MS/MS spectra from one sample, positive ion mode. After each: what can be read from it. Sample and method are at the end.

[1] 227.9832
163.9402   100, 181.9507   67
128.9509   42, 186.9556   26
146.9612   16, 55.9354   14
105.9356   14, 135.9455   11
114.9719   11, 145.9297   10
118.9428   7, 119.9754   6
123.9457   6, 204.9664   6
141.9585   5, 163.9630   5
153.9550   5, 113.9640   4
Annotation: Likely inorganic or metal-containing ion. Estimated probability 0.80. Observed at 46.6 min.

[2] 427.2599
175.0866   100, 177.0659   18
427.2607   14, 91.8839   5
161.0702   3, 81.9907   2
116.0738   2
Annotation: Tentative composition C25H35N2O4+. Estimated probability 0.61. Observed at 46.6 min.
Peak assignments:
  m/z 427.2607 precursor
  m/z 177.0659 C9H9N2O2+
  m/z 175.0866 C10H11N2O+

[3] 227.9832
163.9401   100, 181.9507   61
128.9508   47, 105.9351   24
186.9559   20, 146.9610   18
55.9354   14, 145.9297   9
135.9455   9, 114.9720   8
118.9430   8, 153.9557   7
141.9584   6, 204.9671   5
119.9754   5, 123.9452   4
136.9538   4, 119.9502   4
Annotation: Likely inorganic or metal-containing ion. Estimated probability 0.80. Observed at 46.6 min.

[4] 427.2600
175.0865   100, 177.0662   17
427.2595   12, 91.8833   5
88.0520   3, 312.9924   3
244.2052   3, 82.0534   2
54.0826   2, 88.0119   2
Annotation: Tentative composition C25H35N2O4+. Estimated probability 0.61. Observed at 46.6 min.
Peak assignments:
  m/z 427.2595 precursor
  m/z 177.0662 C9H9N2O2+
  m/z 175.0865 C10H11N2O+

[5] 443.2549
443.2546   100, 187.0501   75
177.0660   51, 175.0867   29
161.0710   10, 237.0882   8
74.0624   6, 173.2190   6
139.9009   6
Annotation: Ranked ion formulas (unconfirmed): C25H35N2O5+ (78% of fragment height). Observed at 46.6 min.

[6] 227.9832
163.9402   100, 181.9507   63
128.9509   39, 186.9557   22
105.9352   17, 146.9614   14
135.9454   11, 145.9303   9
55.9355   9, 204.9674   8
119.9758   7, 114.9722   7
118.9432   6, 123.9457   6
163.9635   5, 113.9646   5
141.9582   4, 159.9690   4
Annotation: Likely inorganic or metal-containing ion. Estimated probability 0.80. Observed at 46.6 min.

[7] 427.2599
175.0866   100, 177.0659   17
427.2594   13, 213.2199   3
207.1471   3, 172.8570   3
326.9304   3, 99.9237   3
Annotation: Ranked ion formulas (unconfirmed): C25H35N2O4+ (70% of fragment height). Observed at 46.7 min.

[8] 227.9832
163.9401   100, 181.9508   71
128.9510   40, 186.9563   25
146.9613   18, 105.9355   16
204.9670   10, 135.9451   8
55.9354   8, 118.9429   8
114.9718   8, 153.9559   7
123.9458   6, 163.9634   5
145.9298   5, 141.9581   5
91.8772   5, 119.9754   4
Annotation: Likely inorganic or metal-containing ion. Estimated probability 0.80. Observed at 46.7 min.

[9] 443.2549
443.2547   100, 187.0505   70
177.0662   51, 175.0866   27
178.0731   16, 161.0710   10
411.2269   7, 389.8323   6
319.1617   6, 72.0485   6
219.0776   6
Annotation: Ranked ion formulas (unconfirmed): C25H35N2O5+ (82% of fragment height). If right, neutral C25H34N2O5, [M+H]+. Assuming C25H35N2O5+: fragment formulas: 411.2269 C24H31N2O4+, 219.0776 C11H11N2O3+, 187.0505 C10H7N2O2+, 177.0662 C9H9N2O2+, 175.0866 C10H11N2O+, 161.0710 C9H9N2O+. Observed at 46.7 min.

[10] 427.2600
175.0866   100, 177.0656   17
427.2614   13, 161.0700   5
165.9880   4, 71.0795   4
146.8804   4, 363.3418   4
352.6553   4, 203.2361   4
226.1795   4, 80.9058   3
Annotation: Ranked ion formulas (unconfirmed): C25H35N2O4+ (50% of fragment height). Observed at 46.7 min.

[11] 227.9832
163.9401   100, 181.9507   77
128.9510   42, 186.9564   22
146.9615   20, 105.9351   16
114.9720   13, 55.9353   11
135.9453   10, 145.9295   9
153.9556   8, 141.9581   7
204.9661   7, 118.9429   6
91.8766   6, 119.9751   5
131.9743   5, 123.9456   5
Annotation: Likely inorganic or metal-containing ion. Estimated probability 0.80. Observed at 46.7 min.

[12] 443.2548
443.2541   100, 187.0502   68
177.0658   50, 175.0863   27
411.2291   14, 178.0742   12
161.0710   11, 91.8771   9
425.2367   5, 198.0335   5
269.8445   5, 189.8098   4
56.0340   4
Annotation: Precursor loses CH4O to 411.2291. Ranked ion formulas (unconfirmed): C25H35N2O5+ (74% of fragment height). If right, neutral C25H34N2O5, [M+H]+. Assuming C25H35N2O5+: assigned ions: 411.2291 C24H31N2O4+, 187.0502 C10H7N2O2+, 177.0658 C9H9N2O2+, 175.0863 C10H11N2O+, 161.0710 C9H9N2O+. Observed at 46.7 min.

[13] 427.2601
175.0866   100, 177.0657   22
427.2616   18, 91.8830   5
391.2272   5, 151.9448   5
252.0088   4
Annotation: Tentative composition C25H35N2O4+. Estimated probability 0.61. Observed at 46.7 min.
Peak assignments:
  m/z 427.2616 precursor
  m/z 177.0657 C9H9N2O2+
  m/z 175.0866 C10H11N2O+

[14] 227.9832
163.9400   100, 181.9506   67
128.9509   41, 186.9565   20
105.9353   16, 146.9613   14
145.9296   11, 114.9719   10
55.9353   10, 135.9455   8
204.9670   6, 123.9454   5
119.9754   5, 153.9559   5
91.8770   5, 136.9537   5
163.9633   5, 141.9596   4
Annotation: Likely inorganic or metal-containing ion. Estimated probability 0.80. Observed at 46.7 min.

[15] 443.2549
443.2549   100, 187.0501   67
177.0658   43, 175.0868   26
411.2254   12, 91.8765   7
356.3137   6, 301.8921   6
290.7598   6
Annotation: Ranked ion formulas (unconfirmed): C25H35N2O5+ (60% of fragment height). Observed at 46.7 min.

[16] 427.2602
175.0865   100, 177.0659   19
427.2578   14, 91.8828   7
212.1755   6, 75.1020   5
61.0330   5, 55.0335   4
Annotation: Tentative composition C25H35N2O4+. Estimated probability 0.61. Observed at 46.7 min.
Peak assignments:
  m/z 427.2578 precursor
  m/z 177.0659 C9H9N2O2+
  m/z 175.0865 C10H11N2O+

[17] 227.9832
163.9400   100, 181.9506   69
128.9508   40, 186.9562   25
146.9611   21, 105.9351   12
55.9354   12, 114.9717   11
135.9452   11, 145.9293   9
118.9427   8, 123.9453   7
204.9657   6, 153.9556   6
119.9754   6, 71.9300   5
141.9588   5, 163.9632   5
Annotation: Likely inorganic or metal-containing ion. Estimated probability 0.80. Observed at 46.7 min.

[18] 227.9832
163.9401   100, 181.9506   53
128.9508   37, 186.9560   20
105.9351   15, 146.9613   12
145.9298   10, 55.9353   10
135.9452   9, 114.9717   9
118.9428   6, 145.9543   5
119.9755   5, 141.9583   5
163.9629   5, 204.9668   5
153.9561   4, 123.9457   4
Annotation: Likely inorganic or metal-containing ion. Estimated probability 0.80. Observed at 46.8 min.

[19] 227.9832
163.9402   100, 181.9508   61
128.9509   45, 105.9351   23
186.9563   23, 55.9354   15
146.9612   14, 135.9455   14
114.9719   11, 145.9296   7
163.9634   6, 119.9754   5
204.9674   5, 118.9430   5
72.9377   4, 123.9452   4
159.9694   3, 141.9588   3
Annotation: Likely inorganic or metal-containing ion. Estimated probability 0.80. Observed at 46.8 min.

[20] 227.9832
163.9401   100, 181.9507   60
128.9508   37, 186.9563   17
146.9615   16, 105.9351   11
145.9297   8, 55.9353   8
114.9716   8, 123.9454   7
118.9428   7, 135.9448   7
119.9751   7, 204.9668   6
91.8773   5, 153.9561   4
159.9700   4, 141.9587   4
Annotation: Likely inorganic or metal-containing ion. Estimated probability 0.80. Observed at 46.8 min.

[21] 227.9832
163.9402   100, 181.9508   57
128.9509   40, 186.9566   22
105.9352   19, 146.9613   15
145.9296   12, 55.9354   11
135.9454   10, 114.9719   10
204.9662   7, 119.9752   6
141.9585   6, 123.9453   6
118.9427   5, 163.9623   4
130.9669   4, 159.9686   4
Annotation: Likely inorganic or metal-containing ion. Estimated probability 0.80. Observed at 46.8 min.

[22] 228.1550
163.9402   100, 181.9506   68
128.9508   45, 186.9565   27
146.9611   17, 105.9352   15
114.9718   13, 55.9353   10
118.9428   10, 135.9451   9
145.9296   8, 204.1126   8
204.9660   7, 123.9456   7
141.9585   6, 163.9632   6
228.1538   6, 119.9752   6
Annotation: Likely inorganic or metal-containing ion. Estimated probability 0.80. Observed at 46.8 min.

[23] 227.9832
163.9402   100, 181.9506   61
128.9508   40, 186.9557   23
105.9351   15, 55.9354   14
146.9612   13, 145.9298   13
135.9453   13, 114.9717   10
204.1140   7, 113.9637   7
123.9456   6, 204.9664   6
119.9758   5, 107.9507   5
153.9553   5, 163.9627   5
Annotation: Likely inorganic or metal-containing ion. Estimated probability 0.80. Observed at 46.9 min.

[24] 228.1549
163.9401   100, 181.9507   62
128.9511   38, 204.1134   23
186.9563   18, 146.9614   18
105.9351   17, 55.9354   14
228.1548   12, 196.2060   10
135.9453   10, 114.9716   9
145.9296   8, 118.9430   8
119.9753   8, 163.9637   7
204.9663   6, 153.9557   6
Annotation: Likely inorganic or metal-containing ion. Estimated probability 0.80. Observed at 46.9 min.

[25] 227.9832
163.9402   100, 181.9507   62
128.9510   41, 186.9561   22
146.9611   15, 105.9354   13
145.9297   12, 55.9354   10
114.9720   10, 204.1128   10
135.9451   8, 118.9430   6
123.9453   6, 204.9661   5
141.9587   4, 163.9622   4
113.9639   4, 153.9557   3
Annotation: Likely inorganic or metal-containing ion. Estimated probability 0.80. Observed at 46.9 min.

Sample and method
Source: Streptomyces coelicolor
Acquired on: Diones UltiMate 3000
Preparation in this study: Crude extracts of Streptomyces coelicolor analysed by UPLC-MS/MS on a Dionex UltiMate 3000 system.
Title: Streptomyces data August 2019
MassIVE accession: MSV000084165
